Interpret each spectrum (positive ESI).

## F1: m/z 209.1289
70.0657 4 C4H8N+
98.0604 2
113.0710 2
120.0807 25 C8H10N+ loss of C3H7NO2
121.0841 56
125.0708 67 C6H9N2O+ loss of C5H8O
150.0631 2
153.0654 16 C7H9N2O2+ loss of C4H8
153.1378 2
163.0946 8
163.1221 3 C10H15N2+ loss of CH2O2
166.0856 4 C9H12NO2+ loss of C2H5N
167.0896 17
171.0764 2
181.1328 4 C10H17N2O+ loss of CO
191.1174 1
209.1277 100 C11H17N2O2+ precursor
What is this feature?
Tentative composition C11H17N2O2+. RT 13.3 min.

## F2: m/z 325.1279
50.9188 5
60.0839 6
95.0130 9 C5H3O2+
153.0179 100 C7H5O4+
179.0329 50 C9H7O4+
195.1009 13 C11H15O3+
197.0437 33 C9H9O5+
221.0442 17 C11H9O5+
239.0540 42 C11H11O6+ loss of C5H10O
276.1214 7
Identity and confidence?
C16H21O7+; most likely C16H20O7 as [M+H]+. No structure assigned. RT 11.8 min.

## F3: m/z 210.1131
91.0548 3
91.8771 2
95.0495 2
119.0487 4
120.0805 5 C8H10N+ loss of C3H6O3
121.0839 9
125.0708 6
126.0742 8
151.0748 100 C9H11O2+ loss of C2H5NO
164.0157 28
164.0700 7 C9H10NO2+ loss of C2H6O
167.0890 5
168.1010 6 C9H14NO2+ loss of C2H2O
182.0262 5
192.0107 64
192.1010 3
210.1113 5 C11H16NO3+ precursor
Which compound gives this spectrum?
Tentative composition C11H16NO3+. A better scan would help confirm this. RT 12.1 min.

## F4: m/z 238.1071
71.0154 1
72.0813 5 C4H10N+
85.0288 1
91.8767 1
98.0601 1 C5H8NO+
130.1394 1
136.0754 3 C8H10NO+
140.0329 1
148.0752 5 C9H10NO+ loss of C3H6O3
154.0855 2 C8H12NO2+ loss of C4H4O2
162.0542 1
164.0701 2 C9H10NO2+ loss of C3H6O2
174.0911 2 C11H12NO+ loss of CH2O2 + H2O
176.0701 1 C10H10NO2+ loss of C2H6O2
180.0648 17 C9H10NO3+ loss of C3H6O
192.1012 25 C11H14NO2+ loss of CH2O2
197.1281 10
202.0855 1
220.0964 8 C12H14NO3+ loss of H2O
238.1064 100 C12H16NO4+ precursor
What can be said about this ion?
C12H16NO4+; most likely C12H15NO4 as [M+H]+. No structure assigned. RT 12.6 min.

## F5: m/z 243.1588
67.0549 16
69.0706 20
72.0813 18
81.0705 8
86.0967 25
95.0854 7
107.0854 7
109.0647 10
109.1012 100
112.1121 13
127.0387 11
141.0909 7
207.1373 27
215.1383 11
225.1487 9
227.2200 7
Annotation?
Losses from the precursor: 2 H2O to 207.1373. Small ions: 141.0909 C8H13O2+, 112.1121 C7H14N+, 109.1012 C8H13+, 107.0854 C8H11+, 95.0854 C7H11+, 86.0967 C5H12N+, 81.0705 C6H9+, 72.0813 C4H10N+, 69.0706 C5H9+, 67.0549 C5H7+. RT 13.3 min.

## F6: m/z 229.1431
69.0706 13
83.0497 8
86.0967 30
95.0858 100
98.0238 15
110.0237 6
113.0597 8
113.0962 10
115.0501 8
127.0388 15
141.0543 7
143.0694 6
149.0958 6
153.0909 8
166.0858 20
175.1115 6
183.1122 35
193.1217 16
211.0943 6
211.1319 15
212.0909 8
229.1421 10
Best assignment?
Losses from the precursor: H2O to 211.1319, 2 H2O to 193.1217. Small ions: 113.0962 C7H13O+, 113.0597 C6H9O2+, 95.0858 C7H11+, 86.0967 C5H12N+, 83.0497 C5H7O+, 69.0706 C5H9+. RT 12.8 min.

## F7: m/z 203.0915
55.0550 8 C4H7+
71.0496 7 C4H7O+
83.0496 100 C5H7O+
101.0603 6 C5H9O2+
110.0597 3
113.0596 22 C6H9O2+ loss of C3H6O3
143.0702 4 C7H11O3+ loss of C2H4O2
161.0799 2
203.0912 33 C9H15O5+ precursor
Best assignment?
C9H15O5+; most likely C9H14O5 as [M+H]+. No structure assigned. RT 14.9 min.
Ranked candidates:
CC(=O)OCC12COC(C)(OC1)OC2 as [M+H]+: 0.06
[3-(acetyloxymethyl)oxetan-3-yl]methyl acetate, CC(=O)OCC1(COC(C)=O)COC1 as [M+H]+: 0.06
CC(=O)OCC(CO)(CO)COC(C)=O as [M+H-H2O]+: 0.06
not listed: 0.82

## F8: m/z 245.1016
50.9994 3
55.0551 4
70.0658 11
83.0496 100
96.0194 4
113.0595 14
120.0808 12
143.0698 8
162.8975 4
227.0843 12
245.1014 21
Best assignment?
Losses from the precursor: C5H8O4 to 113.0595, C6H10O5 to 83.0496. Small ions: 120.0808 C8H10N+, 83.0496 C5H7O+, 70.0658 C4H8N+. RT 13.5 min.

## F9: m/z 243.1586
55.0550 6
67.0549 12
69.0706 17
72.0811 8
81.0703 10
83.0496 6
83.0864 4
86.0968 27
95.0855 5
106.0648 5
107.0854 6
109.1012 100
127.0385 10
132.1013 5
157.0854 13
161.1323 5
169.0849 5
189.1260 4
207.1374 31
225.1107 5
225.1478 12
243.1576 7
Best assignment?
Losses from the precursor: H2O to 225.1478, 2 H2O to 207.1374. Small ions: 109.1012 C8H13+, 107.0854 C8H11+, 106.0648 C7H8N+, 95.0855 C7H11+, 86.0968 C5H12N+, 83.0496 C5H7O+, 81.0703 C6H9+, 72.0811 C4H10N+, 69.0706 C5H9+, 67.0549 C5H7+, 55.0550 C4H7+. RT 14.4 min.

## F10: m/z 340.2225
54.9106 6
70.0658 100 C4H8N+
72.0815 22 C4H10N+
84.0811 34 C5H10N+
86.0967 9 C5H12N+
91.8782 6
97.0850 5
98.0967 8 C6H12N+
153.1380 65 C9H17N2+
163.8518 5
167.1536 34 C10H19N2+
181.1330 58 C10H17N2O+
195.1490 27 C11H19N2O+
209.1282 36 C11H17N2O2+
223.1433 10 C12H19N2O2+
243.1695 22 C12H23N2O3+ loss of C5H7NO
278.8454 6
340.2213 14 C17H30N3O4+ precursor
What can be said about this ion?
C17H30N3O4+; most likely C17H29N3O4 as [M+H]+. No structure assigned. RT 15.1 min.

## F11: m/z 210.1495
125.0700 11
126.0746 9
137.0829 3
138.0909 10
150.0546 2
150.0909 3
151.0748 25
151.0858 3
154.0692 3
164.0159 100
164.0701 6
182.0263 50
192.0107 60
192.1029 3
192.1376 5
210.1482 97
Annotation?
Tentative composition C12H20NO2+. A better scan would help confirm this. Much of the strong signal is not assigned to this ion. RT 12.6 min.

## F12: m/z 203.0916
55.0551 9 C4H7+
71.0497 5 C4H7O+
83.0496 100 C5H7O+
101.0600 6 C5H9O2+
113.0596 15 C6H9O2+ loss of C3H6O3
143.0697 3
161.0802 3
203.0910 33 C9H15O5+ precursor
Annotation?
C9H15O5+; most likely C9H14O5 as [M+H]+. No structure assigned. RT 13.1 min.
Ranked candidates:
CC(=O)OCC12COC(C)(OC1)OC2 as [M+H]+: 0.11
[3-(acetyloxymethyl)oxetan-3-yl]methyl acetate, CC(=O)OCC1(COC(C)=O)COC1 as [M+H]+: 0.11
CC(=O)OCC(CO)(CO)COC(C)=O as [M+H-H2O]+: 0.10
not listed: 0.68

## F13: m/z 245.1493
55.0550 8 C4H7+
63.9126 5
70.0658 23 C4H8N+
72.0814 100 C4H10N+
76.0401 6 C2H6NO2+
83.0497 19 C5H7O+
83.8765 6
86.0968 10 C5H12N+
100.0758 21 C5H10NO+
118.0861 45 C5H12NO2+
120.0808 21 C8H10N+
170.0265 11
188.0376 12
217.1338 7
227.0841 21
Best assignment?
C11H21N2O4+; most likely C11H20N2O4 as [M+H]+. No structure assigned. RT 12.3 min.

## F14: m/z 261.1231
54.9334 7
70.0658 100 C4H8N+
97.0283 8 C5H5O2+
136.0752 75 C8H10NO+
197.2466 7
261.1225 46 C14H17N2O3+ precursor
Which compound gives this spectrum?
[M+H]+ of C14H16N2O3; probably cyclo(tyrosyl-prolyl), O=C1NC(Cc2ccc(O)cc2)C(=O)N2CCCC12 or a near isomer. RT 12.2 min.
Ranked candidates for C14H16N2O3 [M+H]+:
cyclo(tyrosyl-prolyl), O=C1NC(Cc2ccc(O)cc2)C(=O)N2CCCC12: 0.49
not listed: 0.51

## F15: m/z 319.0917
107.0492 100 C7H7O+
117.9282 5
123.0437 5 C7H7O2+
135.1645 4
138.0178 20 C6H4NO3+
147.0443 5 C9H7O2+
165.0545 9 C9H9O3+
178.0128 13
188.9692 5
195.0396 6 C8H7N2O4+
196.0233 81 C8H6NO5+
228.0643 15 C13H10NO3+ loss of C2H5NO3
233.0803 5 C13H13O4+ loss of C2H2N2O2
235.9682 5
238.0488 33 C14H8NO3+ loss of CH7NO3
256.0594 37 C14H10NO4+ loss of CH5NO2
258.0752 5 C14H12NO4+ loss of CH3NO2
259.0605 5 C14H11O5+ loss of CH4N2O
274.0703 95 C14H12NO5+ loss of CH3NO
284.0537 24 C15H10NO5+ loss of H2O + NH3
301.0706 12
302.0642 24 C15H12NO6+ loss of NH3
Annotation?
C15H15N2O6+; most likely C15H14N2O6 as [M+H]+. No structure assigned. RT 14.9 min.

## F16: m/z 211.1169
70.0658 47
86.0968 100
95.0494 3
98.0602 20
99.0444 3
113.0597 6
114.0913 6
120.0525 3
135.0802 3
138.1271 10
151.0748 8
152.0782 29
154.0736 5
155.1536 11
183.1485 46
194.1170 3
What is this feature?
Small ions: 98.0602 C5H8NO+, 86.0968 C5H12N+, 70.0658 C4H8N+. RT 12.0 min.

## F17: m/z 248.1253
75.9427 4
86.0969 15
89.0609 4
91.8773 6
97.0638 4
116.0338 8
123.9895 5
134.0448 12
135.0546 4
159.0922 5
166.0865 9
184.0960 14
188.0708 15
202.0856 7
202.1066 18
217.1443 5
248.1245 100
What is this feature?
The ion is C12H19NNaO3+. This ion alone may not settle the call. RT 13.3 min.

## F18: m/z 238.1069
63.9529 3
72.0814 30 C4H10N+
91.8840 3
98.0600 3 C5H8NO+
120.0806 30 C8H10N+
120.1183 3
136.0755 3 C8H10NO+
148.0749 7 C9H10NO+ loss of C3H6O3
166.0850 5 C9H12NO2+ loss of C3H4O2
171.9587 4
180.0653 20 C9H10NO3+ loss of C3H6O
192.1013 29 C11H14NO2+ loss of CH2O2
197.1280 51
217.1626 3
220.0957 8 C12H14NO3+ loss of H2O
238.1063 100 C12H16NO4+ precursor
What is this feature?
C12H16NO4+; most likely C12H15NO4 as [M+H]+. No structure assigned. RT 14.2 min.

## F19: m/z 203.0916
55.0551 10 C4H7+
71.0499 5 C4H7O+
83.0496 100 C5H7O+
101.0599 5 C5H9O2+
113.0598 17 C6H9O2+ loss of C3H6O3
161.0799 4
203.0913 34 C9H15O5+ precursor
What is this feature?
C9H15O5+; most likely C9H14O5 as [M+H]+. No structure assigned. Likely class: Carboxylic acids and derivatives. RT 13.7 min.
Ranked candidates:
CC(=O)OCC12COC(C)(OC1)OC2 as [M+H]+: 0.11
[3-(acetyloxymethyl)oxetan-3-yl]methyl acetate, CC(=O)OCC1(COC(C)=O)COC1 as [M+H]+: 0.11
CC(=O)OCC(CO)(CO)COC(C)=O as [M+H-H2O]+: 0.10
not listed: 0.68

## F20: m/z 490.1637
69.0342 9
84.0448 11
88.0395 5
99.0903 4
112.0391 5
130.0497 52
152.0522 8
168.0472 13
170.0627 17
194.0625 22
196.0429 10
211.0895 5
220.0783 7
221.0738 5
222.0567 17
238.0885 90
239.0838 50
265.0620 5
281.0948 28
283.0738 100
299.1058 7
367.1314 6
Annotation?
Small ions: 130.0497 C5H8NO3+, 84.0448 C4H6NO+, 69.0342 C4H5O+. RT 13.5 min.

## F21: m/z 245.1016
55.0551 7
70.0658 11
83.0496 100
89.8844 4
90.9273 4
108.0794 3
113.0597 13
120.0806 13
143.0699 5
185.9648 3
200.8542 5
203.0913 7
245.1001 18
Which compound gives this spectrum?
Losses from the precursor: C5H8O4 to 113.0597, C6H10O5 to 83.0496. Small ions: 120.0806 C8H10N+, 83.0496 C5H7O+, 70.0658 C4H8N+, 55.0551 C4H7+. RT 14.3 min.

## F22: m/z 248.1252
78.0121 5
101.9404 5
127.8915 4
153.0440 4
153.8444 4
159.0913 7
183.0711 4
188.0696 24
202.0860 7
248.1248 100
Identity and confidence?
The ion is C12H19NNaO3+. This ion alone may not settle the call. RT 14.9 min.

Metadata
Sample origin: Streptomyces coelicolor
Acquired on: Diones UltiMate 3000
Preparation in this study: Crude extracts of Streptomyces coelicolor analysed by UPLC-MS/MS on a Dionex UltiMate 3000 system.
Data set: Streptomyces data August 2019
Repository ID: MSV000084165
